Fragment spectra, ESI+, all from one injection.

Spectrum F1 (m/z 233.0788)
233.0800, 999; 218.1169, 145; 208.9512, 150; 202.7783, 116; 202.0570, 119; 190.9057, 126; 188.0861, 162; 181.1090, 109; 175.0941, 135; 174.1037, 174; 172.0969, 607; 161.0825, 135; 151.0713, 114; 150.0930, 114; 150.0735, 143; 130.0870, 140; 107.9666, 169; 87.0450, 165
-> Tentative composition C11H14NaO4+. This spectrum alone may not be enough to confirm it. Some main peaks are unassigned, so the spectrum may be mixed. RT 9.3 min.

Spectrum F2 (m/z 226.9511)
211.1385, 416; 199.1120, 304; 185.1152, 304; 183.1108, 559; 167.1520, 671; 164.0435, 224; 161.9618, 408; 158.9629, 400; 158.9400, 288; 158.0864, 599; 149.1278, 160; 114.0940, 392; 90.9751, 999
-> Likely inorganic or metal-containing ion. This scan alone may not settle the call. RT 9.2 min.

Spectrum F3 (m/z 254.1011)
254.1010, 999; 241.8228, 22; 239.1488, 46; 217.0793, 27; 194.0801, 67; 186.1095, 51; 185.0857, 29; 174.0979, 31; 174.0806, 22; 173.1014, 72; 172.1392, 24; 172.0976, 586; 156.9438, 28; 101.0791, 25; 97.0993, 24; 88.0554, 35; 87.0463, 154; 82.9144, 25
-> [M+Na]+ of C10H17NO5; best candidate, uncertain: 2-[acetyl(2-acetyloxyethyl)amino]ethyl acetate, CC(=O)OCCN(CCOC(C)=O)C(C)=O. Likely class: Carboxylic acids and derivatives. This scan alone may not settle the call. RT 9.4 min.
Structure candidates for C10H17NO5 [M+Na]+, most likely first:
2-[acetyl(2-acetyloxyethyl)amino]ethyl acetate, CC(=O)OCCN(CCOC(C)=O)C(C)=O, p=0.53
none of these, p=0.47
Peak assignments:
m/z 172.0976 C8H14NO3+ (loss of C2H3NaO2)
m/z 194.0801 C8H13NNaO3+ (loss of C2H4O2)
m/z 254.1010 C10H17NNaO5+ (precursor)

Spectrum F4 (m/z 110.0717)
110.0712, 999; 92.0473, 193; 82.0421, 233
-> Tentative composition C5H8N3+. This scan alone may not settle the call. RT 9.1 min.

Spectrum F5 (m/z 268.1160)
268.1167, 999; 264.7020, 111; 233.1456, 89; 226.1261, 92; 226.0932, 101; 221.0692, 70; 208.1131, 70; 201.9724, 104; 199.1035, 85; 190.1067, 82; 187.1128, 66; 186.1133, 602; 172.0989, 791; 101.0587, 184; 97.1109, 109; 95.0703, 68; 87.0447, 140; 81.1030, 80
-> Ion formula C11H19NNaO5+; adduct and structure open. This scan alone may not settle the call. RT 9.4 min.

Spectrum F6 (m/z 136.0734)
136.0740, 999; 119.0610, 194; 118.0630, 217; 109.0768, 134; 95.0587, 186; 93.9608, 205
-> Tentative composition C6H11NNaO+. This ion alone may not settle the call. RT 9.5 min.

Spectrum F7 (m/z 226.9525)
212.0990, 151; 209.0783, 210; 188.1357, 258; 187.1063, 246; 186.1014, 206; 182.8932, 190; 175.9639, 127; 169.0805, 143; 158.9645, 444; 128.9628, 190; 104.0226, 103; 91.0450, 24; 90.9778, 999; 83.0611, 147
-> Likely inorganic or metal-containing ion. This scan alone may not settle the call. RT 9.4 min.

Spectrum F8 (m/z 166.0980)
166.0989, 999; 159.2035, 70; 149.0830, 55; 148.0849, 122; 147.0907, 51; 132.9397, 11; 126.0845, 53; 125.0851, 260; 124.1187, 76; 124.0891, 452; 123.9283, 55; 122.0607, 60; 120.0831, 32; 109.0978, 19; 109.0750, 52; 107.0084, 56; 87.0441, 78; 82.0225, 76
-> Ion formula C8H12N3O+; adduct and structure open. This scan alone may not settle the call. RT 9.0 min.

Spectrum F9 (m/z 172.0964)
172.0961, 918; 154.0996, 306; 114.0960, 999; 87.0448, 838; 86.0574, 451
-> Tentative composition C8H14NO3+. This scan alone may not settle the call. RT 9.5 min.

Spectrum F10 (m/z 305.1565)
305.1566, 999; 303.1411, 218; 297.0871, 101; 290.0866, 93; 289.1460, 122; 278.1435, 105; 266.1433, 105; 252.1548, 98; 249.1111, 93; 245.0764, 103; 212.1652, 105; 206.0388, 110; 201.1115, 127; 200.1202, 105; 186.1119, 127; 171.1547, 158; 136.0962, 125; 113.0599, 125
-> Neutral losses: HCN to 278.1435. Low-mass fragments fit 136.0962 C5H14NO3+. No confident formula. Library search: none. RT 9.5 min.

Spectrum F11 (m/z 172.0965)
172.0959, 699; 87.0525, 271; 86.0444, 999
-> Tentative composition C8H14NO3+. This scan alone may not settle the call. RT 9.3 min.

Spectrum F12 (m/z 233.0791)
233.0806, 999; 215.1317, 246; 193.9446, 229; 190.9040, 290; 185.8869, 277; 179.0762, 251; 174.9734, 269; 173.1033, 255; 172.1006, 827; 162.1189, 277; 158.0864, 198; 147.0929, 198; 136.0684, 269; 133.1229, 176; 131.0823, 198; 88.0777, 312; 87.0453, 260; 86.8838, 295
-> Low-mass fragments fit 87.0453 C4H7O2+. No confident formula. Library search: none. RT 9.3 min.

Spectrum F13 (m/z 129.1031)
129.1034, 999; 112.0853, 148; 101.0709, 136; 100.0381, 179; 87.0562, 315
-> C6H13N2O+; most likely C6H12N2O as [M+H]+. No structure assigned. RT 9.0 min.
Peak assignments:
m/z 87.0562 C3H7N2O+ (loss of C3H6)
m/z 101.0709 C4H9N2O+ (loss of C2H4)
m/z 129.1034 C6H13N2O+ (precursor)

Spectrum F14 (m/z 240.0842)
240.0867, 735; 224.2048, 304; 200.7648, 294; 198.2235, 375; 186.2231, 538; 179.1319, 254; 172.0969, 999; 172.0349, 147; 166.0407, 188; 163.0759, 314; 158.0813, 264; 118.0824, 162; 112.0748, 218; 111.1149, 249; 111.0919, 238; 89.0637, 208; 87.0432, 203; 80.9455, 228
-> Low-mass fragments fit 87.0432 C4H7O2+. No confident formula. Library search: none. RT 9.1 min.

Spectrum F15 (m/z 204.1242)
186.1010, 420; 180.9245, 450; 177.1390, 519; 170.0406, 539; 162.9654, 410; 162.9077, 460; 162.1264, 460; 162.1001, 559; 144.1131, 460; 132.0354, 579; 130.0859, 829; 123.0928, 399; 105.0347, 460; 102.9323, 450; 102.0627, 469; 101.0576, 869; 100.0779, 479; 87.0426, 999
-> Low-mass fragments fit 123.0928 C7H11N2+. No confident formula. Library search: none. RT 9.2 min.

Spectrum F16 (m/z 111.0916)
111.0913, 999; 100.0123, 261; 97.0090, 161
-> Tentative composition C6H11N2+. This scan alone may not settle the call. RT 9.1 min.

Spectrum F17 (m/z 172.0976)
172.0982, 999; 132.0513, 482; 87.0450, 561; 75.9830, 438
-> Tentative composition C8H14NO3+. This scan alone may not settle the call. RT 9.2 min.

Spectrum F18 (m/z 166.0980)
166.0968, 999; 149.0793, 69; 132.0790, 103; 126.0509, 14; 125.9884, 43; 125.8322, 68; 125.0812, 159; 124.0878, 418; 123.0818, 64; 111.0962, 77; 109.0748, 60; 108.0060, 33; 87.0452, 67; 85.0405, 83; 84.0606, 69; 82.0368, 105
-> Tentative composition C8H12N3O+. This scan alone may not settle the call. RT 9.0 min.

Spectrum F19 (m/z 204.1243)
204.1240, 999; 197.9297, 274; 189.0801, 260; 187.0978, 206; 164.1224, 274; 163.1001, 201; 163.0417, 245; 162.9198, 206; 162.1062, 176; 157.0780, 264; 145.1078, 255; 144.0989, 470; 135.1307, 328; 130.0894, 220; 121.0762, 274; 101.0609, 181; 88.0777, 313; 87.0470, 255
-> Tentative composition C9H18NO4+. This scan alone may not settle the call. Some main peaks are unassigned, so the spectrum may be mixed. RT 9.4 min.

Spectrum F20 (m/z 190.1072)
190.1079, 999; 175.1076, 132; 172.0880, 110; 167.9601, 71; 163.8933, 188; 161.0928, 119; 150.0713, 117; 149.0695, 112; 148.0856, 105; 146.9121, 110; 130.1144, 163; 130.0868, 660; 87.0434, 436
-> Tentative composition C8H16NO4+. RT 9.5 min.
Peak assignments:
m/z 87.0434 C4H7O2+
m/z 130.0868 C6H12NO2+ (loss of C2H4O2)
m/z 190.1079 C8H16NO4+ (precursor)

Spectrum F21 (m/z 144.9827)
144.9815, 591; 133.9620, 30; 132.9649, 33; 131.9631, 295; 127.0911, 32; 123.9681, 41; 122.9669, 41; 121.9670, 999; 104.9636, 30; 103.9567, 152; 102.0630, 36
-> Probably not a sample metabolite as such: iron adduct ion, FeC3H7NO2+. This scan alone may not settle the call. RT 9.0 min.

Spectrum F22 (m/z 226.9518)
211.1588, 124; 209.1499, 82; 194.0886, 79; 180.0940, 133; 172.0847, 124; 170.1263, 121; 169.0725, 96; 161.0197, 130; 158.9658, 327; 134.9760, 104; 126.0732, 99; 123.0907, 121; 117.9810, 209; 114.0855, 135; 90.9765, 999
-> Likely inorganic or metal-containing ion. This scan alone may not settle the call. RT 9.3 min.

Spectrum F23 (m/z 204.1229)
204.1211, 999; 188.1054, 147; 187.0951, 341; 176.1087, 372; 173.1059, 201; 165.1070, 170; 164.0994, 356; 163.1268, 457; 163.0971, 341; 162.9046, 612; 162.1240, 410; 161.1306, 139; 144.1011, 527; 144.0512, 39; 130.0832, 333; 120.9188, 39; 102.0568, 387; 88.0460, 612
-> Tentative composition C9H18NO4+. This scan alone may not settle the call. RT 9.2 min.

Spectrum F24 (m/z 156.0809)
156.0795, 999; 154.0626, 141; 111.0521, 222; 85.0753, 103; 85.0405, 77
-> Tentative composition C11H10N+. This scan alone may not settle the call. RT 9.5 min.

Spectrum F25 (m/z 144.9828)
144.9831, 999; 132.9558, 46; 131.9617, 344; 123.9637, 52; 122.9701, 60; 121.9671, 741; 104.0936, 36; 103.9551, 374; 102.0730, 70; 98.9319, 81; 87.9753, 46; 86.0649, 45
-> Probably not a sample metabolite as such: iron adduct ion, FeC3H7NO2+. RT 9.6 min.

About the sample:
Organism or sample type: Homo sapiens
Instrument: maXis (Bruker Daltonics maXis series)
Preparation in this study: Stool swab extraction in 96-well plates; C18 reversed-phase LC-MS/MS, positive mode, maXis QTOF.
Material: human stool
Data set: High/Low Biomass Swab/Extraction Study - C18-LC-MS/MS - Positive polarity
